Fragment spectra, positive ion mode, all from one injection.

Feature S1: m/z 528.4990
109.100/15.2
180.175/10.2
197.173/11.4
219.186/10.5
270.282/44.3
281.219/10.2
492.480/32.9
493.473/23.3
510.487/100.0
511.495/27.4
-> Mass differences fit H2O to 510.487. tR 491 s.

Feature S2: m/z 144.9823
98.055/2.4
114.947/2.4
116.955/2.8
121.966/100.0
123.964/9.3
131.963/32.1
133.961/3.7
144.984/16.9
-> Likely inorganic or metal-containing ion. tR 584 s.

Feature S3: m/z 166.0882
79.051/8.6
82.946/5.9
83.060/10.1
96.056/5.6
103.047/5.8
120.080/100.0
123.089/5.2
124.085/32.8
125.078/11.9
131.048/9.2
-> No annotation. tR 567 s.

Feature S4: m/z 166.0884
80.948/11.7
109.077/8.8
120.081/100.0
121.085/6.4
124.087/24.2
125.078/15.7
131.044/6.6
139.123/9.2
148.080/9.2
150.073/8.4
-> Mass differences fit CH2O2 to 120.081. By mass alone: 120.081 C8H10N+. tR 568 s.

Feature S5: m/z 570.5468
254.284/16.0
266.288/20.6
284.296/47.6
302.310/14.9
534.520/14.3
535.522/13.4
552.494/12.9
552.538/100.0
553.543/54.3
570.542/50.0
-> The ion is C35H72NO4+. A better scan would help confirm this. tR 544 s.

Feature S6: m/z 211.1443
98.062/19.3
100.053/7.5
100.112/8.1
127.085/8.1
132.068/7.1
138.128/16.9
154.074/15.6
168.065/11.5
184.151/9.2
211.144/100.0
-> Ion C11H19N2O2+, likely [M+H]+ of C11H18N2O2; structure open. tR 497 s.

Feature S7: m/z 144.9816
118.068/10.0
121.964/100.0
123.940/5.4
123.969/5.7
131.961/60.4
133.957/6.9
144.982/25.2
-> Likely inorganic or metal-containing ion. tR 516 s.

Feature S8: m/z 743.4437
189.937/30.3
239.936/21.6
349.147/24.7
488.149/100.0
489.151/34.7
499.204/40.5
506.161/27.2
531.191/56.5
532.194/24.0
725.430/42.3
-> Mass differences fit H2O to 725.430. tR 493 s.

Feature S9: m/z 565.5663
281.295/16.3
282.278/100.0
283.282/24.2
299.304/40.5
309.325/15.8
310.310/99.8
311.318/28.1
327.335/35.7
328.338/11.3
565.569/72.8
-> Likely N-[2-(hexadecanoylamino)ethyl]octadecanamide, CCCCCCCCCCCCCCCCCC(=O)NCCNC(=O)CCCCCCCCCCCCCCC or a close isomer (C36H72N2O2, [M+H]+). tR 571 s.
Fragment ions: m/z 565.569 C36H73N2O2+ precursor; m/z 327.335 C20H43N2O+; m/z 310.310 C20H40NO+; m/z 309.325 C20H41N2+; m/z 299.304 C18H39N2O+; m/z 282.278 C18H36NO+; m/z 281.295 C18H37N2+
Candidates for C36H72N2O2 [M+H]+, with the chance of each: N-[2-(hexadecanoylamino)ethyl]octadecanamide, CCCCCCCCCCCCCCCCCC(=O)NCCNC(=O)CCCCCCCCCCCCCCC: 72%; something else: 28%

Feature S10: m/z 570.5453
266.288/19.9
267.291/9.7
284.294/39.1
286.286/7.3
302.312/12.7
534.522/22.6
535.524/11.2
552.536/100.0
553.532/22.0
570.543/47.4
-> Ion C35H72NO4+, likely [M+H]+ of C35H71NO4; structure open. Likely class: Sphingolipids. A better scan would help confirm this. tR 546 s.
Fragment ions: m/z 570.543 C35H72NO4+ precursor; m/z 552.536 C35H70NO3+; m/z 534.522 C35H68NO2+; m/z 284.294 C18H38NO+

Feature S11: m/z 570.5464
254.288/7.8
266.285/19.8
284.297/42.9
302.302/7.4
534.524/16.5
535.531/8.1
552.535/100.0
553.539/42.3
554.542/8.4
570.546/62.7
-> Tentatively the lipid Cer 35:0;O3 (C35H71NO4, [M+H]+). tR 545 s.
Fragment ions: m/z 570.546 C35H72NO4+ precursor; m/z 552.535 C35H70NO3+; m/z 534.524 C35H68NO2+; m/z 266.285 C18H36N+

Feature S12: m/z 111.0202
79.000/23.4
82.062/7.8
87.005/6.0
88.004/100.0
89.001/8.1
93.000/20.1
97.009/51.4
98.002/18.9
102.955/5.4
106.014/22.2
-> Tentative composition C2H8O3P+. A better scan would help confirm this. Much of the strong signal is not assigned to this ion. tR 526 s.

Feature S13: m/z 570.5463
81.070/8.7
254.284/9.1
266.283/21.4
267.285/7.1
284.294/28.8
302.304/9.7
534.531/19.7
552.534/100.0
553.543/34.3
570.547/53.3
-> Tentatively the lipid Cer 35:0;O3 (C35H71NO4, [M+H]+). tR 550 s.
Fragment ions: m/z 570.547 C35H72NO4+ precursor; m/z 552.534 C35H70NO3+; m/z 302.304 C18H40NO2+; m/z 284.294 C18H38NO+; m/z 266.283 C18H36N+; m/z 254.284 C17H36N+; m/z 81.070 C6H9+

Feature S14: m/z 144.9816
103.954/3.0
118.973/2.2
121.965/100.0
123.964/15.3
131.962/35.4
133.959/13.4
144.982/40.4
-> Likely inorganic or metal-containing ion. tR 586 s.

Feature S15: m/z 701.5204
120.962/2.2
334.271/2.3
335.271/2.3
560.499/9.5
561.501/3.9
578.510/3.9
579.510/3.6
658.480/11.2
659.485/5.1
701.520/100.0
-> Ion C36H75N2NaO7P+, likely [M+Na]+ of C36H75N2O7P; structure open. Likely class: Organic phosphoric acids and derivatives. tR 491 s.
Fragment ions: m/z 701.520 C36H75N2NaO7P+ precursor; m/z 658.480 C34H70NNaO7P+; m/z 578.510 C34H69NNaO4+; m/z 560.499 C34H67NNaO3+

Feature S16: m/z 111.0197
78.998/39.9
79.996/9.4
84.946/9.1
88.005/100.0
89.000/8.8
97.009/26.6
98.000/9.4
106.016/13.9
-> Tentative composition C2H8O3P+. A better scan would help confirm this. Much of the strong signal is not assigned to this ion. tR 529 s.

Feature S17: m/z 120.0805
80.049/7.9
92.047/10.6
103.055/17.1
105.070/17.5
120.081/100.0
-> The ion is C8H10N+. tR 589 s.

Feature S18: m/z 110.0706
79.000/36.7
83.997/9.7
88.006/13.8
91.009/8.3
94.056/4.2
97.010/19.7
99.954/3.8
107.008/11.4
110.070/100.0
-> Tentative composition C5H8N3+. A better scan would help confirm this. tR 580 s.

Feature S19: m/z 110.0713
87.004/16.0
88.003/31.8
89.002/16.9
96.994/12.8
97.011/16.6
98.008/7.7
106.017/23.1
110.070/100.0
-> Ion C5H8N3+, likely [M+H]+ of C5H7N3; structure open. tR 540 s.

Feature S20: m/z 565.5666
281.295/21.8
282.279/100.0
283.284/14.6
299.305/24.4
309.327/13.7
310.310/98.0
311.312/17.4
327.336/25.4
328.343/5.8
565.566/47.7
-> Likely N-[2-(hexadecanoylamino)ethyl]octadecanamide, CCCCCCCCCCCCCCCCCC(=O)NCCNC(=O)CCCCCCCCCCCCCCC or a close isomer (C36H72N2O2, [M+H]+). Likely class: Fatty Acyls. tR 573 s.
Fragment ions: m/z 565.566 C36H73N2O2+ precursor; m/z 327.336 C20H43N2O+; m/z 310.310 C20H40NO+; m/z 309.327 C20H41N2+; m/z 299.305 C18H39N2O+; m/z 282.279 C18H36NO+; m/z 281.295 C18H37N2+
Candidates for C36H72N2O2 [M+H]+, with the chance of each: N-[2-(hexadecanoylamino)ethyl]octadecanamide, CCCCCCCCCCCCCCCCCC(=O)NCCNC(=O)CCCCCCCCCCCCCCC: 73%; something else: 27%

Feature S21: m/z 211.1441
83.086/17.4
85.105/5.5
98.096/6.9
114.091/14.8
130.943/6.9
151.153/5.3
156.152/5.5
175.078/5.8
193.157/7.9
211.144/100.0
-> Ion C11H19N2O2+, likely [M+H]+ of C11H18N2O2; structure open. tR 528 s.

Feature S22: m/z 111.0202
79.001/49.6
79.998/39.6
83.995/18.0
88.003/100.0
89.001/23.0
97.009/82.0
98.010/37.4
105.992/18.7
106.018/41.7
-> Tentative composition C2H8O3P+. A better scan would help confirm this. Much of the strong signal is not assigned to this ion. tR 535 s.

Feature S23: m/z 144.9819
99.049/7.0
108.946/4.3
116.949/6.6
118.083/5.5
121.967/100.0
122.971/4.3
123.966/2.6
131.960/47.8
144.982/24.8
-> Likely inorganic or metal-containing ion. tR 552 s.

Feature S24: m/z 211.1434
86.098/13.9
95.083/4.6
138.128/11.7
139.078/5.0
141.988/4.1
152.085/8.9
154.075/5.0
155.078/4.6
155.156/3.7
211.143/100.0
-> Tentative composition C11H19N2O2+. tR 528 s.

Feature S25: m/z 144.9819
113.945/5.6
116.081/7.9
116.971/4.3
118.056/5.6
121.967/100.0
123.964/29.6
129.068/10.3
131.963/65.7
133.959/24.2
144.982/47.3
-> Likely inorganic or metal-containing ion. tR 587 s.

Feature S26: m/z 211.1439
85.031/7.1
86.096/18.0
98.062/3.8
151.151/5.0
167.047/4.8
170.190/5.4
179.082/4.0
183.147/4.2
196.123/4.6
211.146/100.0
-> By mass alone: 86.096 C5H12N+. tR 495 s.

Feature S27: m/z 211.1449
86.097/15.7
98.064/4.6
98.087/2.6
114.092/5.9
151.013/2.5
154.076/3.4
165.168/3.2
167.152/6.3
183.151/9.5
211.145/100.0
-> [M+H]+ of C11H18N2O2; a weak lead is Cyclo(proline-leucine), CC(C)CC1NC(=O)C2CCCN2C1=O or something close to it. tR 529 s.

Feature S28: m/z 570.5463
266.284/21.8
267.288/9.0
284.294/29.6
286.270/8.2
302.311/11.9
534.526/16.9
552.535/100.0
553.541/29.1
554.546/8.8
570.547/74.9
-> Tentatively the lipid Cer 35:0;O3 (C35H71NO4, [M+H]+). tR 551 s.
Fragment ions: m/z 570.547 C35H72NO4+ precursor; m/z 552.535 C35H70NO3+; m/z 534.526 C35H68NO2+; m/z 284.294 C18H38NO+; m/z 266.284 C18H36N+

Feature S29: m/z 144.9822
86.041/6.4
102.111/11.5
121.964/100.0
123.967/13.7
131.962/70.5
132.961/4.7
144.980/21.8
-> Likely inorganic or metal-containing ion. tR 519 s.

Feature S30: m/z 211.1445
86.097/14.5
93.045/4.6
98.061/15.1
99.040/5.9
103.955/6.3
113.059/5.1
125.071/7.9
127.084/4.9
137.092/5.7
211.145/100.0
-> Ion C11H19N2O2+, likely [M+H]+ of C11H18N2O2; structure open. Likely class: Carboxylic acids and derivatives. tR 559 s.
Fragment ions: m/z 211.145 C11H19N2O2+ precursor; m/z 125.071 C6H9N2O+; m/z 113.059 C6H9O2+; m/z 98.061 C5H8NO+; m/z 93.045 C5H5N2+; m/z 86.097 C5H12N+
Candidates for C11H18N2O2 [M+H]+, with the chance of each: Cyclo(proline-leucine), CC(C)CC1NC(=O)C2CCCN2C1=O: 22%; CCCCC1NC(=O)C2CCCN2C1=O: 4%; something else: 74%

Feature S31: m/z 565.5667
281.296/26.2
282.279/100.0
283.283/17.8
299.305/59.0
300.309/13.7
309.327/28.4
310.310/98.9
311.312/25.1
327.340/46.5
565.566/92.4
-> Likely N-[2-(hexadecanoylamino)ethyl]octadecanamide, CCCCCCCCCCCCCCCCCC(=O)NCCNC(=O)CCCCCCCCCCCCCCC or a close isomer (C36H72N2O2, [M+H]+). tR 572 s.
Fragment ions: m/z 565.566 C36H73N2O2+ precursor; m/z 310.310 C20H40NO+; m/z 309.327 C20H41N2+; m/z 299.305 C18H39N2O+; m/z 282.279 C18H36NO+; m/z 281.296 C18H37N2+
Candidates for C36H72N2O2 [M+H]+, with the chance of each: N-[2-(hexadecanoylamino)ethyl]octadecanamide, CCCCCCCCCCCCCCCCCC(=O)NCCNC(=O)CCCCCCCCCCCCCCC: 73%; something else: 27%

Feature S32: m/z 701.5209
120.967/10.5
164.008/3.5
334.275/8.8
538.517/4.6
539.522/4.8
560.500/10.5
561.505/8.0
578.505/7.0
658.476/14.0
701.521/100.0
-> Tentatively the lipid PE-Cer 34:0;O3 (C36H75N2O7P, [M+Na]+). This ion alone may not settle the call. tR 490 s.
Fragment ions: m/z 701.521 C36H75N2NaO7P+ precursor; m/z 658.476 C34H70NNaO7P+; m/z 560.500 C34H67NNaO3+; m/z 538.517 C34H68NO3+; m/z 334.275 C21H36NO2+; m/z 164.008 C2H8NNaO4P+; m/z 120.967 C2H2O4P+

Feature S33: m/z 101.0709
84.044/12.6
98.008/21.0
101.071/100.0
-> Ion C4H9N2O+, likely [M+H]+ of C4H8N2O; structure open. tR 554 s.

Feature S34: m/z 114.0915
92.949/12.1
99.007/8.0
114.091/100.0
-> Tentative composition C6H12NO+. A better scan would help confirm this. tR 579 s.

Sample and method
Study organism: Homo sapiens
Acquired on: maXis
Study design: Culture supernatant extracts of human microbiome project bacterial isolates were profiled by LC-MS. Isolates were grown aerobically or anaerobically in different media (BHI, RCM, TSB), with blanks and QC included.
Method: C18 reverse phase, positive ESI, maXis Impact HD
Setting: anaerobic
Medium: tryptic soy broth
Strain: Bacteroides fragilis 3 1 12
Material: culture supernatant
Extract: SPE, 100% methanol elution
Project: HMP cultures full set
MassIVE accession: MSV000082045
